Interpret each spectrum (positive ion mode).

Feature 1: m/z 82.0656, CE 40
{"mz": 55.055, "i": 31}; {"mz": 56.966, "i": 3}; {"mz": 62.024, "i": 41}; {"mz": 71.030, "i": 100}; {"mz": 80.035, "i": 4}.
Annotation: Precursor loses HCN to 55.055. Fragments with one fitting formula: 55.055 C4H7+. No confident formula. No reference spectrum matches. The spectrum may be mixed. RT = 16 s

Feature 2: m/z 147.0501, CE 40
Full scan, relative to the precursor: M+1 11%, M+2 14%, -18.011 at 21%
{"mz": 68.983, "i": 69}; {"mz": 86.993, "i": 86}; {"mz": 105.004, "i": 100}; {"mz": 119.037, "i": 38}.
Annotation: Probably not a sample metabolite as such: magnesium adduct ion, MgC4H11O4+. Confidence 0.60. RT = 16 s

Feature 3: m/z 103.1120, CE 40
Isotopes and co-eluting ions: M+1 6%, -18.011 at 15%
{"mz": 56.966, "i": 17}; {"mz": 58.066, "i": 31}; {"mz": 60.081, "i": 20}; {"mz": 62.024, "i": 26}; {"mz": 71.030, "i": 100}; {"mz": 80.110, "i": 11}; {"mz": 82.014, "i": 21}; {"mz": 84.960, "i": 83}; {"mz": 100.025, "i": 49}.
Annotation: Best ion formula, uncertain: C6H15O+. Another ion of the same compound would help confirm this. Much of the strong signal is not assigned to this ion. RT = 16 s

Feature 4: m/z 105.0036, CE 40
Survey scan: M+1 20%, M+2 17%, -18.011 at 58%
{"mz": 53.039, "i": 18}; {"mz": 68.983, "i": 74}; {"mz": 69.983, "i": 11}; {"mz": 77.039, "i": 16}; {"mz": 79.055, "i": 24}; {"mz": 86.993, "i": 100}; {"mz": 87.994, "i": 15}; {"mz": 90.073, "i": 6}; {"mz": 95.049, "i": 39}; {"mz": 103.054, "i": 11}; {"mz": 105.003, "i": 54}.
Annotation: Precursor loses H2O to 86.993, 2 H2O to 68.983. No confident formula. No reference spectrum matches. RT = 17 s

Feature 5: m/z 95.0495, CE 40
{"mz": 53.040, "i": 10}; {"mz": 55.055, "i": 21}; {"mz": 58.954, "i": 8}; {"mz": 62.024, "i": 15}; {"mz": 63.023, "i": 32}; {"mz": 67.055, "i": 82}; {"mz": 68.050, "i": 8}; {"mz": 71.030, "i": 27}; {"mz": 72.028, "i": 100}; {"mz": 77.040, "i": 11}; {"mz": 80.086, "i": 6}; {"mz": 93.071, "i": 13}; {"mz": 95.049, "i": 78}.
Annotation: Precursor loses CO to 67.055, CH4O to 63.023. Fragments with one fitting formula: 67.055 C5H7+, 63.023 C5H3+. No confident formula. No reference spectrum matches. The spectrum may be mixed. RT = 17 s

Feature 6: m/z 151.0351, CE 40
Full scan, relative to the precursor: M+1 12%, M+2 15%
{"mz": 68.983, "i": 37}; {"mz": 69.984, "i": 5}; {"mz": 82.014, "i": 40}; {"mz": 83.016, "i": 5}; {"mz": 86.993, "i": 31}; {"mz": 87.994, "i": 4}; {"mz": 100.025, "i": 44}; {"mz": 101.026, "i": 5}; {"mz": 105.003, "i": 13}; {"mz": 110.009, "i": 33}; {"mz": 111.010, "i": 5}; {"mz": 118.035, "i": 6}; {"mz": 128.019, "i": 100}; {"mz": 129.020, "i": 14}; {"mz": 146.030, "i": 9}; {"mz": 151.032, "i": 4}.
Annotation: Probably not a sample metabolite as such: magnesium adduct ion, MgC5H7N2O2+. Confidence 0.79. RT = 16 s

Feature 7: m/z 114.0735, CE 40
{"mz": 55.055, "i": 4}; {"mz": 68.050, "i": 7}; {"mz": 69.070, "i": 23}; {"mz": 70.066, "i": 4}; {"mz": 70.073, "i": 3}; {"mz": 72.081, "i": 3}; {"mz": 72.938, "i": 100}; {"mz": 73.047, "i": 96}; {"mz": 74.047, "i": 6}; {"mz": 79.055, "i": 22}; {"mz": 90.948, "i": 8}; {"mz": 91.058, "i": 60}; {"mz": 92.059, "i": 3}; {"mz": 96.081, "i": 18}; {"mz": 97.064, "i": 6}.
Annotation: No confident formula. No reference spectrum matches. The spectrum may be mixed. RT = 16 s

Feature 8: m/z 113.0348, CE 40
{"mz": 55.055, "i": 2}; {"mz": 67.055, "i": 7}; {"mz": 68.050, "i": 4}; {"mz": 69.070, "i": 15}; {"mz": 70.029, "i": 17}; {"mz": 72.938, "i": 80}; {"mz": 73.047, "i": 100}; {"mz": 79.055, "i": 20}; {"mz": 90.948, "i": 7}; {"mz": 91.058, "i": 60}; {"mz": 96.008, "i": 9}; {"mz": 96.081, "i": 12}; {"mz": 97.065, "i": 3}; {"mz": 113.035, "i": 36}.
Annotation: Best ion formula, uncertain: C4H5N2O2+. Much of the strong signal is not assigned to this ion. The spectrum may be mixed. RT = 17 s

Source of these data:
Sample origin: Homo sapiens
Acquired on: Thermo Q Exactive HF-X Orbitrap
Strain: SNU-668 Erastin-resistant
Method: positive ion mode
Genotype: ESRP1 knockdown (shRNA)
Material: gastric cancer cells
Sample metadata: sample source: siESRP1_6
Dataset: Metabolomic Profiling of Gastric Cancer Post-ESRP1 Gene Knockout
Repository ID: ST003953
